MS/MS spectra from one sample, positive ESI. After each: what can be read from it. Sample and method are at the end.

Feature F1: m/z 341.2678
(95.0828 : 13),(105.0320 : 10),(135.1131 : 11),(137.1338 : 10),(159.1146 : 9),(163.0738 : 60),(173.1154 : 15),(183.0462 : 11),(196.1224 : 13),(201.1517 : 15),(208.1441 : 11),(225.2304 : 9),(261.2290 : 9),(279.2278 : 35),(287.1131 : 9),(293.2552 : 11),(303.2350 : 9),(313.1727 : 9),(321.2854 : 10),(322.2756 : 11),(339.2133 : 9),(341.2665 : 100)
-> Tentative composition C20H37O4+. Elutes at 6.4 min.

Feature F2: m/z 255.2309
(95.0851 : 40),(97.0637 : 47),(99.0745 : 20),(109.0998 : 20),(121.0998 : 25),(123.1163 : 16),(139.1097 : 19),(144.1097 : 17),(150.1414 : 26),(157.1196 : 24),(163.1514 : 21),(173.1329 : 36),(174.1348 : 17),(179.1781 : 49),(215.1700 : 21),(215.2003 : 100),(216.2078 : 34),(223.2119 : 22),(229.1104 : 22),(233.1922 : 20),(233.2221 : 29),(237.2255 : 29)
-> Ion C16H31O2+, likely [M+H]+ of C16H30O2; structure open. (p = 0.84). Elutes at 6.5 min.
Peak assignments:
215.2003 = C13H27O2+
179.1781 = C13H23+
123.1163 = C9H15+
121.0998 = C9H13+
109.0998 = C8H13+
97.0637 = C6H9O+
95.0851 = C7H11+

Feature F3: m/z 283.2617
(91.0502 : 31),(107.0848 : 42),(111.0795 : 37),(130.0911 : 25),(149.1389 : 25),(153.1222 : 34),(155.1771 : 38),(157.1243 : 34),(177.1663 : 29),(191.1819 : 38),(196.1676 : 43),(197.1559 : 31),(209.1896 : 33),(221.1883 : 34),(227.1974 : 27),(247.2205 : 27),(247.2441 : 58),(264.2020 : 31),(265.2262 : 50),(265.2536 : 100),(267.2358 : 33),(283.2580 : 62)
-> No confident formula. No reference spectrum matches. Elutes at 6.5 min.

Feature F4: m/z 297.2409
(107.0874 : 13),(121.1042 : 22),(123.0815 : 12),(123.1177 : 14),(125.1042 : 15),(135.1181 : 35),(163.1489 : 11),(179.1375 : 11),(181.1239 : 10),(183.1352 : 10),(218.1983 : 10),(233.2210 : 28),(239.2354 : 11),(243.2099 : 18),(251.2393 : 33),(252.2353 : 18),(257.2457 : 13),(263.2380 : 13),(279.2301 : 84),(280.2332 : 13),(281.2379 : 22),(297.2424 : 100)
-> Composition C18H33O3+; not identified further. Elutes at 6.5 min.

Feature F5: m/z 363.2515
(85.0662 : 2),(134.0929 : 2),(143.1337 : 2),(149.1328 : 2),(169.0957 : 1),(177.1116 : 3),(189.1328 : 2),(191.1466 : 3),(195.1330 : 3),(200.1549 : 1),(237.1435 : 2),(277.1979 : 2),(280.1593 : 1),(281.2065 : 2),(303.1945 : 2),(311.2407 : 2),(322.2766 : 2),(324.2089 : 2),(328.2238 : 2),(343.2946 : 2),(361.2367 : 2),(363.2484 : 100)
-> Tentative composition C20H36NaO4+. This scan alone may not settle the call. Elutes at 6.5 min.

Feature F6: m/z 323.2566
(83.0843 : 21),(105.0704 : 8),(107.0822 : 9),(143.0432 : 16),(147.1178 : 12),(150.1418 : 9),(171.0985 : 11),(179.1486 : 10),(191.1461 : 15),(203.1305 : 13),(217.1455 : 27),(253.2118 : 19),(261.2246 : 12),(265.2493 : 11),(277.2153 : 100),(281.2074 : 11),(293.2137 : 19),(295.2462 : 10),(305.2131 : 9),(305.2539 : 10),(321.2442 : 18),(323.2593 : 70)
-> Ion C20H35O3+, likely [M+H]+ of C20H34O3; structure open. Elutes at 6.5 min.

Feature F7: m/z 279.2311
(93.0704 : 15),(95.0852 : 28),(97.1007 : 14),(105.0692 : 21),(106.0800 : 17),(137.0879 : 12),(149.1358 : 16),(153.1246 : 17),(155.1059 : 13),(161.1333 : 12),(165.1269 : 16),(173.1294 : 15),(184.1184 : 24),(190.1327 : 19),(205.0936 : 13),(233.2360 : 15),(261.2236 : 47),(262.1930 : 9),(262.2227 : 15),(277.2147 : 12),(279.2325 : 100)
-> Composition C18H31O2+; not identified further. Elutes at 6.4 min.

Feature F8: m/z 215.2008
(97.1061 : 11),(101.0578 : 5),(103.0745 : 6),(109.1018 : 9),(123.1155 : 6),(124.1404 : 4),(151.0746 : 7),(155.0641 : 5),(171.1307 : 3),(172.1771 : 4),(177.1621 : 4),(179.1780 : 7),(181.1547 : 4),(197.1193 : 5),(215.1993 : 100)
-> Ion C13H27O2+, likely [M+H]+ of C13H26O2; structure open. Elutes at 6.5 min.

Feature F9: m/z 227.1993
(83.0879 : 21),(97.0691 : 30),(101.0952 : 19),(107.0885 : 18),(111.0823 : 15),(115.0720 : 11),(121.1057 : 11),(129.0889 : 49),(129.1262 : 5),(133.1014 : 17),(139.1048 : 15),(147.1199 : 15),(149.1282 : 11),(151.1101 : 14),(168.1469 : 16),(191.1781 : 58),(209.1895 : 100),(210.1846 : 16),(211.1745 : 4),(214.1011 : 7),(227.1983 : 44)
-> [M+H]+ of C14H26O2; a weak lead is delta-Tetradecalactone, CCCCCCCCCC1CCCC(=O)O1 or something close to it. Much of the strong signal is not assigned to this ion. Elutes at 6.5 min.

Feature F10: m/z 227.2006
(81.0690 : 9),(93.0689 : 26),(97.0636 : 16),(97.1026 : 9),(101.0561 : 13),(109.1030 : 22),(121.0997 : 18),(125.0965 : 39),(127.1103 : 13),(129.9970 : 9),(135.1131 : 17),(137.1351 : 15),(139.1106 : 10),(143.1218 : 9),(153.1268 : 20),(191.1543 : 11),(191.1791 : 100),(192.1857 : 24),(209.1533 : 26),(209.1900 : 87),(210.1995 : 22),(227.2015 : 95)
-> [M+H]+ of C14H26O2; a weak lead is delta-Tetradecalactone, CCCCCCCCCC1CCCC(=O)O1 or something close to it. (p = 0.50). Elutes at 6.5 min.
Peak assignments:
227.2015 = C14H27O2+ (precursor)
209.1900 = C14H25O+
191.1791 = C14H23+
153.1268 = C10H17O+
139.1106 = C9H15O+
127.1103 = C8H15O+
125.0965 = C8H13O+
121.0997 = C9H13+
97.0636 = C6H9O+
93.0689 = C7H9+
81.0690 = C6H9+
Candidates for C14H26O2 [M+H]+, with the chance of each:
delta-Tetradecalactone, CCCCCCCCCC1CCCC(=O)O1, p=36%
gamma-Tetradecalactone, CCCCCCCCCCC1CCC(=O)O1, p=7%
8-heptyloxocan-2-one, CCCCCCCC1CCCCCC(=O)O1, p=4%
other, p=53%

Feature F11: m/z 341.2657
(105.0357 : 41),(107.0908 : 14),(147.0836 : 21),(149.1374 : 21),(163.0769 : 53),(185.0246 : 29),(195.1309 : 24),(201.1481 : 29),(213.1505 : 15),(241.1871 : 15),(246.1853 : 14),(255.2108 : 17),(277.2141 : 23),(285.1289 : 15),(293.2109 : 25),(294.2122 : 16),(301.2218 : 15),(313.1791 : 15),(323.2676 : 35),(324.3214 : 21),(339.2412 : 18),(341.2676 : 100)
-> Tentative composition C20H37O4+. This scan alone may not settle the call. Much of the strong signal is not assigned to this ion. Elutes at 6.5 min.

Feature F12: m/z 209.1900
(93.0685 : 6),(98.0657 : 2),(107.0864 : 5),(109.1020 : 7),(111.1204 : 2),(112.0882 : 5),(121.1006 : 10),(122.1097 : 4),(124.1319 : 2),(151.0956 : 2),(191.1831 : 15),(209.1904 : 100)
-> Ion C14H25O+, likely [M+H]+ of C14H24O; structure open. (p = 0.80). Elutes at 6.5 min.
Peak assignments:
209.1904 = C14H25O+ (precursor)
121.1006 = C9H13+
109.1020 = C8H13+
107.0864 = C8H11+
93.0685 = C7H9+

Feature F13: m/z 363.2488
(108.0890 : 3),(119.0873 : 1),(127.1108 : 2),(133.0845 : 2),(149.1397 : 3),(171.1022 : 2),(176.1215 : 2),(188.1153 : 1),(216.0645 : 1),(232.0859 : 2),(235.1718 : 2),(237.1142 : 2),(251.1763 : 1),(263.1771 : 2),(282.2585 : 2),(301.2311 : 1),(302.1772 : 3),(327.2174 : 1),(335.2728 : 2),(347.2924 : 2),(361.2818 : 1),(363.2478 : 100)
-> Tentative composition C20H36NaO4+. This scan alone may not settle the call. Elutes at 6.4 min.

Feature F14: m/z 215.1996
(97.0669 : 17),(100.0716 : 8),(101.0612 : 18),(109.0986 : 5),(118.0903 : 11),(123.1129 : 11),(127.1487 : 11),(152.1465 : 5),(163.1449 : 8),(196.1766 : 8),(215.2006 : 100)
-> Tentative composition C13H27O2+. Elutes at 6.5 min.

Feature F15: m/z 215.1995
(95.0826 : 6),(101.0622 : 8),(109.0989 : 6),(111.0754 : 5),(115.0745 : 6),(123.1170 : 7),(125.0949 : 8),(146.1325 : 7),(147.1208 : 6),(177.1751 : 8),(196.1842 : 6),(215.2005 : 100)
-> Composition C13H27O2+; not identified further. This scan alone may not settle the call. Elutes at 6.5 min.

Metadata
Organism or sample type: Homo sapiens
Mass spectrometer: maXis
Preparation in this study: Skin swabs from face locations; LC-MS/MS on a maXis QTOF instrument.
Run details: time: day 1, 24 hours after first use; material: facial skin swab; treatment: Colgate facial cleanser
Project: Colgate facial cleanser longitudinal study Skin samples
